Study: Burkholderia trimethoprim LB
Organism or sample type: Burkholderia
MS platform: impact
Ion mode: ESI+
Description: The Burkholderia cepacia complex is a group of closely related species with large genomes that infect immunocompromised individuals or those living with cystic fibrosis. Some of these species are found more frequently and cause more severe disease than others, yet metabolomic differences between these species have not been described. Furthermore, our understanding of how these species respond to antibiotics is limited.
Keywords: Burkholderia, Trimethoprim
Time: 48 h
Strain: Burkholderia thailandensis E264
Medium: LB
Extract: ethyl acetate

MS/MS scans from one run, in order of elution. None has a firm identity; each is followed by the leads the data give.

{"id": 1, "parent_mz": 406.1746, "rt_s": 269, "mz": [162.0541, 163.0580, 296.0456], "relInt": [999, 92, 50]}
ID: Ion formula probably C23H24N3O4+.
Peaks:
- m/z 162.0541 C9H8NO2+

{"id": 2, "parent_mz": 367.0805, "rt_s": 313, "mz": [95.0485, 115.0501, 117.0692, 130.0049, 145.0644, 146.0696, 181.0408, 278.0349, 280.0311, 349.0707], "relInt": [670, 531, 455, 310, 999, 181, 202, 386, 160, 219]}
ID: Likely formula C14H20Cl2N2O5 ([M+H]+, ion C14H21Cl2N2O5+).
Chance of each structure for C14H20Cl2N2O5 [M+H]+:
- 43% CC(N)C(=O)NC1C2CC(O)CC(O)=C2C(=O)OC1(C)C(Cl)Cl
- 18% CC(N)C(=O)NC1C2C(=C(O)CCC2O)C(=O)OC1(C)C(Cl)Cl
- 39% none of these
Peaks:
- m/z 95.0485 C6H7O+
- m/z 115.0501 C4H7N2O2+
- m/z 117.0692 C9H9+
- m/z 130.0049 C5H5ClNO+
- m/z 145.0644 C10H9O+
- m/z 181.0408 C10H10ClO+
- m/z 349.0707 C14H19Cl2N2O4+ loss of H2O

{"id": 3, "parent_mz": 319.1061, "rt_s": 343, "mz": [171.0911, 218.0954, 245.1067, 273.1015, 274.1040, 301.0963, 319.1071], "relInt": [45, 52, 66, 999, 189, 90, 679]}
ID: Likely formula C19H14N2O3 ([M+H]+, ion C19H15N2O3+).
Peaks:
- m/z 171.0911 C11H11N2+
- m/z 218.0954 C16H12N+
- m/z 245.1067 C17H13N2+ loss of C2H2O3
- m/z 273.1015 C18H13N2O+ loss of CH2O2
- m/z 301.0963 C19H13N2O2+ loss of H2O
- m/z 319.1071 precursor

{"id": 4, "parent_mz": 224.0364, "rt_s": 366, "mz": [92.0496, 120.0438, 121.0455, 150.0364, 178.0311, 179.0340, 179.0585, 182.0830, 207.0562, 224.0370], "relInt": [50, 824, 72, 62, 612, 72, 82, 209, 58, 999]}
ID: [M+H]+ of C10H9NO3S; best candidate, uncertain: Dihydroaeruginoic acid, O=C(O)C1CSC(c2ccccc2O)=N1. Class: Carboxylic acids and derivatives.
Chance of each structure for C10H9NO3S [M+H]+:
- 69% Dihydroaeruginoic acid, O=C(O)C1CSC(c2ccccc2O)=N1
- 3% O=C(O)C1CN=C(c2ccc(O)cc2)S1
- 3% O=C(O)C1CN=C(c2ccccc2O)S1
- 25% none of these
Peaks:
- m/z 92.0496 C6H6N+
- m/z 120.0438 C7H6NO+
- m/z 150.0364 C8H8NS+ loss of C2H2O3
- m/z 178.0311 C9H8NOS+ loss of CH2O2
- m/z 224.0370 precursor

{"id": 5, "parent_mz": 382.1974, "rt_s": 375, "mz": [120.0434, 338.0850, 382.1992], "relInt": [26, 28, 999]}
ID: Composition C21H29NNaO4+; not identified further. Another ion of the same compound would help confirm this.

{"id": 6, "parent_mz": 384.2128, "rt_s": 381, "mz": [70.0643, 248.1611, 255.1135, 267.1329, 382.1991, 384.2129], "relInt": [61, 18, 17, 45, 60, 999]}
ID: Ion formula probably C18H30N3O6+. A better scan would help confirm this.
Peaks:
- m/z 70.0643 C4H8N+
- m/z 267.1329 C13H19N2O4+
- m/z 384.2129 precursor

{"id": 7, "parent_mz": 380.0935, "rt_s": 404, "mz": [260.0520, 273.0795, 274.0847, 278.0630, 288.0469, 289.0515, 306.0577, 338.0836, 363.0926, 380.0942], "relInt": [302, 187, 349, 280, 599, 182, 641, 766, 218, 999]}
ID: Ion formula probably C21H18NO4S+.
Peaks:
- m/z 260.0520 C17H10NS+
- m/z 273.0795 C15H15NO2S+•
- m/z 274.0847 C18H12NO2+
- m/z 278.0630 C17H12NOS+
- m/z 288.0469 C18H10NOS+ loss of C3H8O3
- m/z 306.0577 C18H12NO2S+ loss of C3H6O2
- m/z 338.0836 C19H16NO3S+ loss of C2H2O
- m/z 363.0926 C21H17NO3S+•
- m/z 380.0942 precursor

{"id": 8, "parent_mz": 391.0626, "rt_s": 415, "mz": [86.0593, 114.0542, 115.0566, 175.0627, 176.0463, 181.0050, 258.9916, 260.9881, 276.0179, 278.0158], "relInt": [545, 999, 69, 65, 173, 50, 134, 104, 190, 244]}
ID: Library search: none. No formula scored well. Fragments with one fitting formula: 114.0542 C5H8NO2+, 86.0593 C4H8NO+.

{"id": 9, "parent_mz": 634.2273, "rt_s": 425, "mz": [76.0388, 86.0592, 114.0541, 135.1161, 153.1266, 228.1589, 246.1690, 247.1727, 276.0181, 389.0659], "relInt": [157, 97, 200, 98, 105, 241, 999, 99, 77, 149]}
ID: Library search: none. Formula candidates: C31H40NO11S+ (score 0.11, explains 95%). Fragments with one fitting formula: 135.1161 C10H15+, 114.0541 C5H8NO2+, 86.0592 C4H8NO+, 76.0388 C2H6NO2+.

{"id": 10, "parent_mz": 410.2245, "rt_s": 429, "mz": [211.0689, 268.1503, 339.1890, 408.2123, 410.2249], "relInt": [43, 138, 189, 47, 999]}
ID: Likely formula C18H33N3O6 ([M+Na]+, ion C18H33N3NaO6+). Another ion of the same compound would help confirm this.

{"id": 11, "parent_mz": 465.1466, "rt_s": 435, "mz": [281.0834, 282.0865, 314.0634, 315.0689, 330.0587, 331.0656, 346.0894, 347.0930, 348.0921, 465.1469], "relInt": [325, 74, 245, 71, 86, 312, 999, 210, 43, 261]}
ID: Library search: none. Formula candidates: C21H25N2O10+ (score 0.13, explains 95%).

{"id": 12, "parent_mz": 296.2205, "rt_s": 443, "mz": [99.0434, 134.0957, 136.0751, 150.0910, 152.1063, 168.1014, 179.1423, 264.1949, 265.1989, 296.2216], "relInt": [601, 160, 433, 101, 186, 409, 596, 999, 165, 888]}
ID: Likely formula C17H29NO3 ([M+H]+, ion C17H30NO3+).
Peaks:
- m/z 99.0434 C5H7O2+
- m/z 134.0957 C9H12N+
- m/z 136.0751 C8H10NO+
- m/z 150.0910 C9H12NO+
- m/z 152.1063 C9H14NO+
- m/z 168.1014 C9H14NO2+
- m/z 179.1423 C12H19O+
- m/z 264.1949 C16H26NO2+ loss of CH4O
- m/z 296.2216 precursor

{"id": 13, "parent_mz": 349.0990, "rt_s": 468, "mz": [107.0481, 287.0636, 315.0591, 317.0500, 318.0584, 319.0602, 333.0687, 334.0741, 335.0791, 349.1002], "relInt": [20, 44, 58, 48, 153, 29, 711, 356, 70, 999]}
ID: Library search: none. Formula candidates: C20H17N2O2S+ (score 0.32, explains 86%); C14H18N2NaO7+ (score 0.12, explains 86%); C9H22N2O10P+ (score 0.09, explains 86%). Neutral losses: CH5N to 318.0584.

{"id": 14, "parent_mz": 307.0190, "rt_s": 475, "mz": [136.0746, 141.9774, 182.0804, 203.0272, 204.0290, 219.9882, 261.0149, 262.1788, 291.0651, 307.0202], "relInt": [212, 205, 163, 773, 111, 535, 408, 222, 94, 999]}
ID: [M+H]+ of C13H10N2O3S2; best candidate, uncertain: O=C(O)C1CSC(c2csc(-c3ccccc3O)n2)=N1. Class: Carboxylic acids and derivatives.
Chance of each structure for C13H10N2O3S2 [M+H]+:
- 68% O=C(O)C1CSC(c2csc(-c3ccccc3O)n2)=N1
- 32% none of these
Peaks:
- m/z 141.9774 C5H4NS2+
- m/z 203.0272 C10H7N2OS+
- m/z 219.9882 C10H6NOS2+ loss of C3H5NO2
- m/z 261.0149 C12H9N2OS2+ loss of CH2O2
- m/z 307.0202 precursor

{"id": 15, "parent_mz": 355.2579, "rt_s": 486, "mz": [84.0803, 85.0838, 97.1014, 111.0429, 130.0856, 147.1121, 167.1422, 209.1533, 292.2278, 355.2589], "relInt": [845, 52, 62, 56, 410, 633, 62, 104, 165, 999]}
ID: Likely formula C19H34N2O4 ([M+H]+, ion C19H35N2O4+). Class: Carboxylic acids and derivatives.
Peaks:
- m/z 84.0803 C5H10N+
- m/z 97.1014 C7H13+
- m/z 111.0429 C6H7O2+
- m/z 130.0856 C6H12NO2+
- m/z 147.1121 C6H15N2O2+
- m/z 167.1422 C11H19O+
- m/z 209.1533 C13H21O2+
- m/z 355.2589 precursor
